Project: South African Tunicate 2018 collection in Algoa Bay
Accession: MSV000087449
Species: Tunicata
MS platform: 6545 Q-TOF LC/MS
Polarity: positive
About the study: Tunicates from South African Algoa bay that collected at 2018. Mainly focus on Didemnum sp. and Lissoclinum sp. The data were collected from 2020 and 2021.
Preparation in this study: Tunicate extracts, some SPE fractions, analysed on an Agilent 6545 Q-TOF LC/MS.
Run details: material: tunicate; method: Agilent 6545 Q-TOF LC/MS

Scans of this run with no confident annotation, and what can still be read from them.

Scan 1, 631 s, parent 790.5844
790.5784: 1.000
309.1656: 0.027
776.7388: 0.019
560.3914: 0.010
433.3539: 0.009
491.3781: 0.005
Tentatively the lipid HexCer 38:3;O3 (C44H81NO9, [M+Na]+). A better scan would help confirm this.
Assigned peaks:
790.5784 C44H81NNaO9+ (precursor)
560.3914 C31H55NNaO6+
433.3539 C24H49O6+
309.1656 C15H26NaO5+

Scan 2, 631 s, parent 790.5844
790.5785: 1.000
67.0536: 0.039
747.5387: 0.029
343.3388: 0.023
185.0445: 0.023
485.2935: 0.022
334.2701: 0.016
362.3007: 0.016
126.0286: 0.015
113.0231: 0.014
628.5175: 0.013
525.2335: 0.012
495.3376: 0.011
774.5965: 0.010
Tentatively the lipid HexCer 38:3;O3 (C44H81NO9, [M+Na]+). A better scan would help confirm this.
Assigned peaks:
790.5785 C44H81NNaO9+ (precursor)
747.5387 C42H76NaO9+ (C2H5N lost)
362.3007 C21H41NNaO2+
334.2701 C19H37NNaO2+
185.0445 C8H9O5+
113.0231 C5H5O3+
67.0536 C5H7+

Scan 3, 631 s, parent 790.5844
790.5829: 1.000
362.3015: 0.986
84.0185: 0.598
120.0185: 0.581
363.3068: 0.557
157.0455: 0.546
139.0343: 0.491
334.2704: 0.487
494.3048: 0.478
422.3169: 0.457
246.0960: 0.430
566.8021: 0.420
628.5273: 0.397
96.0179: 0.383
Tentatively the lipid HexCer 38:3;O3 (C44H81NO9, [M+Na]+). A better scan would help confirm this.
Assigned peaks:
790.5829 C44H81NNaO9+ (precursor)
628.5273 C38H71NNaO4+
362.3015 C21H41NNaO2+
334.2704 C19H37NNaO2+

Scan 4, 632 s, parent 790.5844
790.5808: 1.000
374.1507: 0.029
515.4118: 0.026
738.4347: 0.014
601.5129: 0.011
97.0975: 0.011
Tentative composition C44H81NNaO9+. A better scan would help confirm this.

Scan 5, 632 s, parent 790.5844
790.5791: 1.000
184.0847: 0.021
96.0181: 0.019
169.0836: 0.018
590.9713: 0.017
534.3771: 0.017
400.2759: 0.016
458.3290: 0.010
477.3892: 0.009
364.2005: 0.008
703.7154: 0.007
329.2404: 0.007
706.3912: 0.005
Tentatively the lipid HexCer 38:3;O3 (C44H81NO9, [M+Na]+). A better scan would help confirm this.
Assigned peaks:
790.5791 C44H81NNaO9+ (precursor)
477.3892 C28H54NaO4+
400.2759 C29H36O+•
184.0847 C11H13NaO+•
169.0836 C7H14NaO3+

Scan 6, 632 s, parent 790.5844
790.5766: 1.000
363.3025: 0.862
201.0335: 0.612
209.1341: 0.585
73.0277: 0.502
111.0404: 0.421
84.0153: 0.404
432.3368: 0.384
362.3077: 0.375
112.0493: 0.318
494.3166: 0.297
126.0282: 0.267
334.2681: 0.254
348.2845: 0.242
Tentatively the lipid HexCer 38:3;O3 (C44H81NO9, [M+Na]+). A better scan would help confirm this.
Assigned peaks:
790.5766 C44H81NNaO9+ (precursor)
73.0277 C3H5O2+

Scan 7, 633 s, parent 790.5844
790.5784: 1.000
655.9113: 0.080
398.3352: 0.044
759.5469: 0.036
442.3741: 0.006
Tentative composition C44H81NNaO9+. A better scan would help confirm this.

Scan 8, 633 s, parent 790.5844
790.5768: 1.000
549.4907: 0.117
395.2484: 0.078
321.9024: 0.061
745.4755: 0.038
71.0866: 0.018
Tentative composition C44H81NNaO9+. A better scan would help confirm this.

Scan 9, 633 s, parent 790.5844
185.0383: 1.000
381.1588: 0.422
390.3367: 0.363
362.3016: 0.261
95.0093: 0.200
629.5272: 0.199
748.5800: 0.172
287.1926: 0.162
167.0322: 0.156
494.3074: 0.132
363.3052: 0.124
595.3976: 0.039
Tentatively the lipid HexCer 38:3;O3 (C44H81NO9, [M+Na]+). A better scan would help confirm this.
Assigned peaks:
494.3074 C25H45NNaO7+
390.3367 C25H44NO2+
362.3016 C21H41NNaO2+
167.0322 C6H8NaO4+
95.0093 C3H4NaO2+

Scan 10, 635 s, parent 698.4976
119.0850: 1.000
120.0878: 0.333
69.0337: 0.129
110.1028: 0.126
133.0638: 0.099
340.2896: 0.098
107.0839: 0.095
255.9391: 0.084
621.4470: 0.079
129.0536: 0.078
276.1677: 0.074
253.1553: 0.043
Tentative composition C42H68NO7+. A better scan would help confirm this.
Assigned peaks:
133.0638 C9H9O+
129.0536 C6H9O3+
119.0850 C9H11+
69.0337 C4H5O+

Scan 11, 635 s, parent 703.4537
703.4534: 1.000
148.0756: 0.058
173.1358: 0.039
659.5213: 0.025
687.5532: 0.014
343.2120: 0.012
Tentative composition C42H64NaO7+. A better scan would help confirm this.

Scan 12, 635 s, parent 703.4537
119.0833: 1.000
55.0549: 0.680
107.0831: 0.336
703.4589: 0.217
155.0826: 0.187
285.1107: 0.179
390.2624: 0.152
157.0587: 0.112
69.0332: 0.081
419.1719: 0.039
Likely formula C42H64O7 ([M+Na]+, ion C42H64NaO7+). A better scan would help confirm this.
Candidates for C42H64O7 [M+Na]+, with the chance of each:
CCCCCCCCCCCCCCCCCC(=O)OCC(O)C1OC(c2ccc(C)c(C)c2)OC2COC(c3ccc(C)c(C)c3)OC21, p=35%
other, p=65%
Assigned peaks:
703.4589 C42H64NaO7+ (precursor)
69.0332 C4H5O+
55.0549 C4H7+

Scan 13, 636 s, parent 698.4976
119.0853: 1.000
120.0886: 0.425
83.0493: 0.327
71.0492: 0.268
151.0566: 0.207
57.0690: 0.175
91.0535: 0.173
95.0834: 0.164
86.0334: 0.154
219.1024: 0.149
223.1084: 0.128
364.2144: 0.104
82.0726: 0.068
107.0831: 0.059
Tentative composition C42H68NO7+. A better scan would help confirm this.
Assigned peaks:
219.1024 C13H15O3+
119.0853 C9H11+
91.0535 C7H7+
83.0493 C5H7O+
71.0492 C4H7O+
57.0690 C4H9+

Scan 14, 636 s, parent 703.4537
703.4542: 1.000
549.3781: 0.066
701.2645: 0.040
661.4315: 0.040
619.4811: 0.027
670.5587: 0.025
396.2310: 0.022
Tentative composition C42H64NaO7+. A better scan would help confirm this.

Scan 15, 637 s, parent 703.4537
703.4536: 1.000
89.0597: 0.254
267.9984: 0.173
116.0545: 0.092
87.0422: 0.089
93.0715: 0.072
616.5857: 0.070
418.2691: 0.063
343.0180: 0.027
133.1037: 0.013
Likely formula C42H64O7 ([M+Na]+, ion C42H64NaO7+). A better scan would help confirm this.
Candidates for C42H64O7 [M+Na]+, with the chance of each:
CCCCCCCCCCCCCCCCCC(=O)OCC(O)C1OC(c2ccc(C)c(C)c2)OC2COC(c3ccc(C)c(C)c3)OC21, p=35%
other, p=65%

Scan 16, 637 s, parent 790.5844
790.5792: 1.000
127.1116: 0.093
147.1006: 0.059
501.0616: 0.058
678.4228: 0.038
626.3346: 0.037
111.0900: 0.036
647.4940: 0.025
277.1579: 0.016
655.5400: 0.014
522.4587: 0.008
Tentatively the lipid HexCer 38:3;O3 (C44H81NO9, [M+Na]+). A better scan would help confirm this.
Assigned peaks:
790.5792 C44H81NNaO9+ (precursor)
277.1579 C20H21O+
147.1006 C7H15O3+
127.1116 C8H15O+

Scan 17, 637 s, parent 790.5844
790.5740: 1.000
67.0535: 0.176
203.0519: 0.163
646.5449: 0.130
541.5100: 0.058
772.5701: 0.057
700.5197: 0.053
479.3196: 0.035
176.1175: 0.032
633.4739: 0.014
Tentatively the lipid HexCer 38:3;O3 (C44H81NO9, [M+Na]+). A better scan would help confirm this.
Assigned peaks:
790.5740 C44H81NNaO9+ (precursor)
772.5701 C44H79NNaO8+ (H2O lost)
633.4739 C38H65O7+
479.3196 C24H47O9+
203.0519 C6H12NaO6+
67.0535 C5H7+

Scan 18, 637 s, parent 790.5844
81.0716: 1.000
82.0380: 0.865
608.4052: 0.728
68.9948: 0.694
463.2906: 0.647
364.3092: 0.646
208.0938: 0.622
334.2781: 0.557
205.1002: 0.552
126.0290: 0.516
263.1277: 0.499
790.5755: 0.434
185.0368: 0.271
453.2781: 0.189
Tentative composition C44H81NNaO9+. A better scan would help confirm this.
Assigned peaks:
790.5755 C44H81NNaO9+ (precursor)
463.2906 C23H43O9+
263.1277 C15H19O4+
208.0938 C9H15NNaO3+
205.1002 C16H13+
68.9948 CH2NaO2+

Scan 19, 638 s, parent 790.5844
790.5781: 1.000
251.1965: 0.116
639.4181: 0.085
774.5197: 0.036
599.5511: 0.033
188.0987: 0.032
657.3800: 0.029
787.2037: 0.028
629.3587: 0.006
Tentative composition C44H81NNaO9+. A better scan would help confirm this.

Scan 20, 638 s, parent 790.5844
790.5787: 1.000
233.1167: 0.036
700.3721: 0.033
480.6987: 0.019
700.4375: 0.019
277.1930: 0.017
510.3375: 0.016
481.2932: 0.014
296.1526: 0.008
Tentative composition C44H81NNaO9+. A better scan would help confirm this.

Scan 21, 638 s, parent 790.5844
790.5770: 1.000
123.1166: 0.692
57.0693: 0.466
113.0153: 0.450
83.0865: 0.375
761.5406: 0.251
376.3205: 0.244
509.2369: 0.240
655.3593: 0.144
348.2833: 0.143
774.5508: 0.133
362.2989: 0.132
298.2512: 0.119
Tentatively the lipid HexCer 38:3;O3 (C44H81NO9, [M+Na]+). A better scan would help confirm this.
Assigned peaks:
790.5770 C44H81NNaO9+ (precursor)
774.5508 C43H77NNaO9+ (CH4 lost)
761.5406 C42H76NNaO9+•
123.1166 C9H15+
57.0693 C4H9+

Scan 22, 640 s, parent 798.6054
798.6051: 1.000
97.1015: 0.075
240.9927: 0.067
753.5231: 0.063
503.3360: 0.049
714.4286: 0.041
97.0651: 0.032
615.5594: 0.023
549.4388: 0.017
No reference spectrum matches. No confident formula. Low-mass fragments fit 97.1015 C7H13+, 97.0651 C6H9O+.

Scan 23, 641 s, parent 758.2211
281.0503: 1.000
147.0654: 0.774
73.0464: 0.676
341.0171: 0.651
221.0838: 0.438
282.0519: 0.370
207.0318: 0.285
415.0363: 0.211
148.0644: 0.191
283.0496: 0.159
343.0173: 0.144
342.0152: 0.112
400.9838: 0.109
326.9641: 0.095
Reads as siloxane background ion.

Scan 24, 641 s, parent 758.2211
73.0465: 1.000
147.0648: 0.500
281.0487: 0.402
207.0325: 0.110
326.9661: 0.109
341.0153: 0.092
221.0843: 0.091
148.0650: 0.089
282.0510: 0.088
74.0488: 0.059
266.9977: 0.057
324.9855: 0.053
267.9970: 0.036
Reads as siloxane background ion.

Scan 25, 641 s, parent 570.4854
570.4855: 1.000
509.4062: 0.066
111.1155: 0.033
Tentative composition C35H65NNaO3+. Another ion of the same compound would help confirm this.

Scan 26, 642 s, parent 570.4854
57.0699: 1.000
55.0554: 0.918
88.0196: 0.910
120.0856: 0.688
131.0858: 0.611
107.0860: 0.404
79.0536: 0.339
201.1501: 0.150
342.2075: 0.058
Tentative composition C35H65NNaO3+. Another ion of the same compound would help confirm this.

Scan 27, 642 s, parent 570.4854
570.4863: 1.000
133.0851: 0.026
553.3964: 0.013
Tentative composition C35H65NNaO3+. Another ion of the same compound would help confirm this.

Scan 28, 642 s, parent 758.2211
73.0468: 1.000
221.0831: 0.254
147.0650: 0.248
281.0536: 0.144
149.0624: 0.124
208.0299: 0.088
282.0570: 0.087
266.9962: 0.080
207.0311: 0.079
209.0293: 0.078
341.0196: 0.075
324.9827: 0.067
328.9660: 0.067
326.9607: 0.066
Reads as siloxane background ion.

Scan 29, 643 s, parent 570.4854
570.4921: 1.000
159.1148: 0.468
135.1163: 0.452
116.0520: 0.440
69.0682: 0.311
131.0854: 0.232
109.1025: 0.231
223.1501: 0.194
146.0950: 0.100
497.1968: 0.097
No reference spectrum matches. No confident formula. Low-mass fragments fit 135.1163 C10H15+, 131.0854 C10H11+.
